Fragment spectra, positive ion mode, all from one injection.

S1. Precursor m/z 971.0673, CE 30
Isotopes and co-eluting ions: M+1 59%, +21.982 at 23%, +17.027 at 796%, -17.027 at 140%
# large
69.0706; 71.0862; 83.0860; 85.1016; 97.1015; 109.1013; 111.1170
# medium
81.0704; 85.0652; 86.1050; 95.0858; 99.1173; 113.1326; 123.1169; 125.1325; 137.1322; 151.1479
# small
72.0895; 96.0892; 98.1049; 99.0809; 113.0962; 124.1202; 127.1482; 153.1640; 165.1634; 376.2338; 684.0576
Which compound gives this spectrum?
Small ions: 151.1479 C11H19+, 137.1322 C10H17+, 125.1325 C9H17+, 113.1326 C8H17+, 111.1170 C8H15+, 109.1013 C8H13+, 99.1173 C7H15+, 97.1015 C7H13+, 95.0858 C7H11+, 85.1016 C6H13+, 85.0652 C5H9O+, 83.0860 C6H11+, 81.0704 C6H9+, 71.0862 C5H11+, 69.0706 C5H9+. Retention 22.3 min.

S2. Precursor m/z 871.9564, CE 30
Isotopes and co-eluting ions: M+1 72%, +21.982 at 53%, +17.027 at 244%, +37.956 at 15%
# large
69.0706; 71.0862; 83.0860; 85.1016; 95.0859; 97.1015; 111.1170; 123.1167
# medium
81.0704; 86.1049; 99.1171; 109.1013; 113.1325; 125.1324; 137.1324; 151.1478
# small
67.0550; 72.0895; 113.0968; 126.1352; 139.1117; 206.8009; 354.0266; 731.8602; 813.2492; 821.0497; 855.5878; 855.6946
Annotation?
Small ions: 151.1478 C11H19+, 137.1324 C10H17+, 125.1324 C9H17+, 113.1325 C8H17+, 111.1170 C8H15+, 109.1013 C8H13+, 99.1171 C7H15+, 97.1015 C7H13+, 95.0859 C7H11+, 85.1016 C6H13+, 83.0860 C6H11+, 81.0704 C6H9+, 71.0862 C5H11+, 69.0706 C5H9+. Retention 22.2 min.

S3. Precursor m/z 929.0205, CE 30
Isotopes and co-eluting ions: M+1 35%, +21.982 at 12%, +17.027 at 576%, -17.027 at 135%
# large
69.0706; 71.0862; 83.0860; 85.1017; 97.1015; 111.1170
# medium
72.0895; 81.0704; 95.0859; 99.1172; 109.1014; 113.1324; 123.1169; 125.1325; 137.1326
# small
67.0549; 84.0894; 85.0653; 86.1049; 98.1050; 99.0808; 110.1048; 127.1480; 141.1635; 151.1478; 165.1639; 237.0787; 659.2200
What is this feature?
Small ions: 137.1326 C10H17+, 125.1325 C9H17+, 113.1324 C8H17+, 111.1170 C8H15+, 109.1014 C8H13+, 99.1172 C7H15+, 97.1015 C7H13+, 95.0859 C7H11+, 85.1017 C6H13+, 83.0860 C6H11+, 81.0704 C6H9+, 71.0862 C5H11+, 69.0706 C5H9+. Retention 22.2 min.

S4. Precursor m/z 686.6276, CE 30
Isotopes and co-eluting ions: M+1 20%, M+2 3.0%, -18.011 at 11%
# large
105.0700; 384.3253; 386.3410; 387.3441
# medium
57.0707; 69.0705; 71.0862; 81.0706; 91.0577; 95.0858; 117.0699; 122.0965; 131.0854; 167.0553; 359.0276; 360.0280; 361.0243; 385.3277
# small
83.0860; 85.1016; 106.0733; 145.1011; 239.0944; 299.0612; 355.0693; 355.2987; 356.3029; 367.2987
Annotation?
Small ions: 131.0854 C10H11+, 122.0965 C8H12N+, 117.0699 C9H9+, 105.0700 C8H9+, 95.0858 C7H11+, 81.0706 C6H9+, 71.0862 C5H11+, 69.0705 C5H9+. Tentative formulas, best first: C41H84NO6+ 0.27. Retention 22.3 min.

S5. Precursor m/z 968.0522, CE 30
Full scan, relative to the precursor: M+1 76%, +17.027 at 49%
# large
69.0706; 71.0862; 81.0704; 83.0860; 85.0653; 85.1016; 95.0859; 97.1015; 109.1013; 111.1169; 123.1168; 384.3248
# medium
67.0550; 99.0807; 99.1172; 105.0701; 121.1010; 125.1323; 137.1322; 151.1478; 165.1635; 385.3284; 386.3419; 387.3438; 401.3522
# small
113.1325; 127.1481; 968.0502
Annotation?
Small ions: 165.1635 C12H21+, 137.1322 C10H17+, 125.1323 C9H17+, 121.1010 C9H13+, 111.1169 C8H15+, 109.1013 C8H13+, 105.0701 C8H9+, 99.1172 C7H15+, 99.0807 C6H11O+, 97.1015 C7H13+, 95.0859 C7H11+, 85.1016 C6H13+, 85.0653 C5H9O+, 83.0860 C6H11+, 81.0704 C6H9+, 71.0862 C5H11+, 69.0706 C5H9+, 67.0550 C5H7+. Retention 22.3 min.

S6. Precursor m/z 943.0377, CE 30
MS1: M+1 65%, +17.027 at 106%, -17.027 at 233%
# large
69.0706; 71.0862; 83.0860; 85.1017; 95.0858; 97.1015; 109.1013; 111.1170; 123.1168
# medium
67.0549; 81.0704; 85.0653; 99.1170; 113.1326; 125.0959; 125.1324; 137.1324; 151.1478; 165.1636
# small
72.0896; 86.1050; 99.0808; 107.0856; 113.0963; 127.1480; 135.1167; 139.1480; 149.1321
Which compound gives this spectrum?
Small ions: 165.1636 C12H21+, 137.1324 C10H17+, 125.1324 C9H17+, 113.1326 C8H17+, 111.1170 C8H15+, 109.1013 C8H13+, 99.1170 C7H15+, 97.1015 C7H13+, 95.0858 C7H11+, 85.1017 C6H13+, 85.0653 C5H9O+, 83.0860 C6H11+, 81.0704 C6H9+, 71.0862 C5H11+, 69.0706 C5H9+, 67.0549 C5H7+. Retention 22.2 min.

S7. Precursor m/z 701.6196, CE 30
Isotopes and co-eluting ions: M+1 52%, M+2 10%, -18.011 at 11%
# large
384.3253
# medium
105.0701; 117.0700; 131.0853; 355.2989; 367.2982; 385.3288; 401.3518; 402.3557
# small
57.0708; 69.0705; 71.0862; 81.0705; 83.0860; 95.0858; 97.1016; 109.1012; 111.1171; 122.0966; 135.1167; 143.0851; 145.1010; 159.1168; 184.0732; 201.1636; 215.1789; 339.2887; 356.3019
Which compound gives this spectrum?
Tentative formulas, best first: C44H81N2O4+ 0.67. Under C44H81N2O4+: main product ions: 384.3253 C26H42NO+, 355.2989 C25H39O+, 145.1010 C11H13+, 131.0853 C10H11+, 117.0700 C9H9+, 105.0701 C8H9+, 81.0705 C6H9+, 57.0708 C4H9+. Retention 22.2 min.

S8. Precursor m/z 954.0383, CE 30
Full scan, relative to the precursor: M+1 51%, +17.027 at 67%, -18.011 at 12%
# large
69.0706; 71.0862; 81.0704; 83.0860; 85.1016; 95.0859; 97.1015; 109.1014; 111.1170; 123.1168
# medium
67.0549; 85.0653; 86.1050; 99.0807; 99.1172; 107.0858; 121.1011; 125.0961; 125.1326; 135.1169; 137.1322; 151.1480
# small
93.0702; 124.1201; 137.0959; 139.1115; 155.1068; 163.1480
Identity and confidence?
Small ions: 151.1480 C11H19+, 137.1322 C10H17+, 135.1169 C10H15+, 125.1326 C9H17+, 125.0961 C8H13O+, 121.1011 C9H13+, 111.1170 C8H15+, 109.1014 C8H13+, 107.0858 C8H11+, 99.1172 C7H15+, 99.0807 C6H11O+, 97.1015 C7H13+, 95.0859 C7H11+, 85.1016 C6H13+, 85.0653 C5H9O+, 83.0860 C6H11+, 81.0704 C6H9+, 71.0862 C5H11+, 69.0706 C5H9+, 67.0549 C5H7+. Retention 22.2 min.

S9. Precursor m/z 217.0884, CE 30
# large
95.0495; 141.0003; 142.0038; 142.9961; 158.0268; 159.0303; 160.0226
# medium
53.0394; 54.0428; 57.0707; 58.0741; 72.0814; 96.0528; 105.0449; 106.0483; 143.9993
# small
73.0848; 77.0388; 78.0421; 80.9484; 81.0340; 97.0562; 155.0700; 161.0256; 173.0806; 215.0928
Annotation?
Small ions: 95.0495 C6H7O+. Retention 22.2 min.

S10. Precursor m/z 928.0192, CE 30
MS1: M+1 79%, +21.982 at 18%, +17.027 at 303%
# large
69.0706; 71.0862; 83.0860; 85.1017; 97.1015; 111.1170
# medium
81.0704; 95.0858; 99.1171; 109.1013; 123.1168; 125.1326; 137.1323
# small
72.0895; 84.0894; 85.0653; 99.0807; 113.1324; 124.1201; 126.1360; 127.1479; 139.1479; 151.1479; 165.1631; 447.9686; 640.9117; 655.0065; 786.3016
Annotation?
Small ions: 137.1323 C10H17+, 125.1326 C9H17+, 111.1170 C8H15+, 109.1013 C8H13+, 99.1171 C7H15+, 97.1015 C7H13+, 95.0858 C7H11+, 85.1017 C6H13+, 83.0860 C6H11+, 81.0704 C6H9+, 71.0862 C5H11+, 69.0706 C5H9+. Retention 22.3 min.

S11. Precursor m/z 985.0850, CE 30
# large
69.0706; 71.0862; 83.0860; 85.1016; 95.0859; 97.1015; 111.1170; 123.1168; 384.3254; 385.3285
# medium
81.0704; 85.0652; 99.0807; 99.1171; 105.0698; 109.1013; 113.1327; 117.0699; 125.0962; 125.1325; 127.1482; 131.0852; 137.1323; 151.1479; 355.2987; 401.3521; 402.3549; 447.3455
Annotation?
Small ions: 151.1479 C11H19+, 137.1323 C10H17+, 131.0852 C10H11+, 127.1482 C9H19+, 125.1325 C9H17+, 125.0962 C8H13O+, 117.0699 C9H9+, 113.1327 C8H17+, 111.1170 C8H15+, 109.1013 C8H13+, 105.0698 C8H9+, 99.1171 C7H15+, 99.0807 C6H11O+, 97.1015 C7H13+, 95.0859 C7H11+, 85.1016 C6H13+, 85.0652 C5H9O+, 83.0860 C6H11+, 81.0704 C6H9+, 71.0862 C5H11+, 69.0706 C5H9+. The spectrum may be mixed. Retention 22.3 min.

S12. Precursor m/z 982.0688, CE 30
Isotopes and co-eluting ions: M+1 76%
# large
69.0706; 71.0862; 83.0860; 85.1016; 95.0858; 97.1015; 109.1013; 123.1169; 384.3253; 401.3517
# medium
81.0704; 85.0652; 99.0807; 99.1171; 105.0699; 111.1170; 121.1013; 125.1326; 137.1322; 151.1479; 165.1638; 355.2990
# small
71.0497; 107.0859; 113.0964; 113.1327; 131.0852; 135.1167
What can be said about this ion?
Small ions: 165.1638 C12H21+, 151.1479 C11H19+, 137.1322 C10H17+, 125.1326 C9H17+, 121.1013 C9H13+, 111.1170 C8H15+, 109.1013 C8H13+, 105.0699 C8H9+, 99.1171 C7H15+, 99.0807 C6H11O+, 97.1015 C7H13+, 95.0858 C7H11+, 85.1016 C6H13+, 85.0652 C5H9O+, 83.0860 C6H11+, 81.0704 C6H9+, 71.0862 C5H11+, 69.0706 C5H9+. Retention 22.3 min.

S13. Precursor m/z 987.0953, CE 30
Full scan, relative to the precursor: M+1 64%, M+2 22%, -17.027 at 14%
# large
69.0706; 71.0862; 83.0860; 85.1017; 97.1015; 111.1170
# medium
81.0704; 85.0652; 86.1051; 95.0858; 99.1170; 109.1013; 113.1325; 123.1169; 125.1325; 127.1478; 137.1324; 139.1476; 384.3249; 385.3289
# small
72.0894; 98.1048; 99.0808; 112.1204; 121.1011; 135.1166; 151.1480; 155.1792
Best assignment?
Small ions: 137.1324 C10H17+, 127.1478 C9H19+, 125.1325 C9H17+, 113.1325 C8H17+, 111.1170 C8H15+, 109.1013 C8H13+, 99.1170 C7H15+, 97.1015 C7H13+, 95.0858 C7H11+, 85.1017 C6H13+, 85.0652 C5H9O+, 83.0860 C6H11+, 81.0704 C6H9+, 71.0862 C5H11+, 69.0706 C5H9+. Retention 22.3 min.

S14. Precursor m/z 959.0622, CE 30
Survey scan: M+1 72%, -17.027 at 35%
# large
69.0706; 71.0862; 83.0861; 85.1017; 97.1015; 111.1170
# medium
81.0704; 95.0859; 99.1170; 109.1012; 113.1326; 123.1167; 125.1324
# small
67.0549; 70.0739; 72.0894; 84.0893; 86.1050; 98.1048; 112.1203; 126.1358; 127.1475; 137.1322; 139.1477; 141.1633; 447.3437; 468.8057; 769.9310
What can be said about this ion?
Small ions: 125.1324 C9H17+, 113.1326 C8H17+, 111.1170 C8H15+, 109.1012 C8H13+, 99.1170 C7H15+, 97.1015 C7H13+, 95.0859 C7H11+, 85.1017 C6H13+, 83.0861 C6H11+, 81.0704 C6H9+, 71.0862 C5H11+, 69.0706 C5H9+. Retention 22.3 min.

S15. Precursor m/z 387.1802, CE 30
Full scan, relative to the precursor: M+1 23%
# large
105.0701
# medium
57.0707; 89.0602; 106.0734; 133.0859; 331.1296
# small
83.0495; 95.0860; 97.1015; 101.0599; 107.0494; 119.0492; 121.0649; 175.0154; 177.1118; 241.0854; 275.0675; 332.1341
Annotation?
Ion C22H27O6+, likely [M+H]+ of C22H26O6; structure open. Retention 22.2 min.
Annotated peaks: 107.0494 C7H7O+; 105.0701 C8H9+; 57.0707 C4H9+
Chance of each structure for C22H26O6 [M+H]+: 0.45 Cc1ccc(C2OC3COC(c4ccc(C)cc4)OC3C(C(O)CO)O2)cc1; 0.06 CC1(c2ccccc2)OC2COC(C)(c3ccccc3)OC2C(C(O)CO)O1; 0.06 Cc1ccc(COC2OC3COC(c4ccc(C)cc4)OC3C(O)C2O)cc1; 0.05 Cc1ccc(C2OCC(C3OC(c4ccc(C)cc4)OC3C(O)CO)O2)cc1; 0.04 Tofogliflozin, CCc1ccc(Cc2ccc3c(c2)C2(OC3)OC(CO)C(O)C(O)C2O)cc1; 0.34 none of these

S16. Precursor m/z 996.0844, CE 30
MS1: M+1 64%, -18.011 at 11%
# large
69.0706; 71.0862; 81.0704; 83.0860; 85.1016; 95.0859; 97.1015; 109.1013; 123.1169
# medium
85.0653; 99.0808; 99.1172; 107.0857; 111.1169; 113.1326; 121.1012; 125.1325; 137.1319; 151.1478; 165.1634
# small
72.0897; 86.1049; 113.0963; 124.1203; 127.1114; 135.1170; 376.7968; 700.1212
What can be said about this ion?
Small ions: 125.1325 C9H17+, 121.1012 C9H13+, 113.1326 C8H17+, 111.1169 C8H15+, 109.1013 C8H13+, 107.0857 C8H11+, 99.1172 C7H15+, 99.0808 C6H11O+, 97.1015 C7H13+, 95.0859 C7H11+, 85.1016 C6H13+, 85.0653 C5H9O+, 83.0860 C6H11+, 81.0704 C6H9+, 71.0862 C5H11+, 69.0706 C5H9+. Retention 22.4 min.

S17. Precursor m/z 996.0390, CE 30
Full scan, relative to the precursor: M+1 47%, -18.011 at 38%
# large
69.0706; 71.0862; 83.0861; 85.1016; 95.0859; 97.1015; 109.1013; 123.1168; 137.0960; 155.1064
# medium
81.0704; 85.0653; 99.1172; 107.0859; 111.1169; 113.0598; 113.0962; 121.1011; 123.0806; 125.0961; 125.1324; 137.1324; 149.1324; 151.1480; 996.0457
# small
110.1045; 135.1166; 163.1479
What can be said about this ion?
Small ions: 151.1480 C11H19+, 149.1324 C11H17+, 137.1324 C10H17+, 137.0960 C9H13O+, 125.1324 C9H17+, 125.0961 C8H13O+, 123.0806 C8H11O+, 121.1011 C9H13+, 113.0962 C7H13O+, 113.0598 C6H9O2+, 111.1169 C8H15+, 109.1013 C8H13+, 107.0859 C8H11+, 99.1172 C7H15+, 97.1015 C7H13+, 95.0859 C7H11+, 85.1016 C6H13+, 85.0653 C5H9O+, 83.0861 C6H11+, 81.0704 C6H9+, 71.0862 C5H11+, 69.0706 C5H9+. Retention 22.2 min.

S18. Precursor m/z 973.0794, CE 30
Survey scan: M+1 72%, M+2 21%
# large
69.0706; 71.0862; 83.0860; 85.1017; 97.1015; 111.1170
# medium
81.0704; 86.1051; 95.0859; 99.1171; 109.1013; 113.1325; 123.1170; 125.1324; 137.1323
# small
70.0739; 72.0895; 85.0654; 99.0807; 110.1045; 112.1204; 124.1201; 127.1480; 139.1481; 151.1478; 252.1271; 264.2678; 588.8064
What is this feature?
Small ions: 137.1323 C10H17+, 125.1324 C9H17+, 113.1325 C8H17+, 111.1170 C8H15+, 109.1013 C8H13+, 99.1171 C7H15+, 97.1015 C7H13+, 95.0859 C7H11+, 85.1017 C6H13+, 83.0860 C6H11+, 81.0704 C6H9+, 71.0862 C5H11+, 69.0706 C5H9+. Retention 22.2 min.

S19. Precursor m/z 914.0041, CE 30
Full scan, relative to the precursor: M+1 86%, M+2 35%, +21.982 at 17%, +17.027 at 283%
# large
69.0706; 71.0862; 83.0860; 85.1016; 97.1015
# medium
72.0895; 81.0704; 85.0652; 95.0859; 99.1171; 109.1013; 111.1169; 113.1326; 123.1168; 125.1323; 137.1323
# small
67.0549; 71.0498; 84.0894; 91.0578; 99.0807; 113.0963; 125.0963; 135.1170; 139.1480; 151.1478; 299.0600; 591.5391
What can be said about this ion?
Small ions: 137.1323 C10H17+, 125.1323 C9H17+, 113.1326 C8H17+, 111.1169 C8H15+, 109.1013 C8H13+, 99.1171 C7H15+, 97.1015 C7H13+, 95.0859 C7H11+, 85.1016 C6H13+, 85.0652 C5H9O+, 83.0860 C6H11+, 81.0704 C6H9+, 71.0862 C5H11+, 69.0706 C5H9+. Retention 22.2 min.

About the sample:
Organism or sample type: Cricetulus griseus
Instrument: Thermo Q Exactive Orbitrap
Study design: Lipidomics of Golgi membrane from Chinese hamster ovary cells to detect short acyl chain phosphatidylcholines. The finding suggests how short phosphatidic acid and diacylglycerol could be generated for COPI vesicle fission. Only one run is present, so there is no comparison.
Run details: extract: acidified chloroform/methanol (1:2); material: Golgi membrane from CHO cells; chromatography: Reversed phase; ACQUITY BEH C8 column (2.1 × 100 mm, 1.7 µm); Golgi membrane sample
Title: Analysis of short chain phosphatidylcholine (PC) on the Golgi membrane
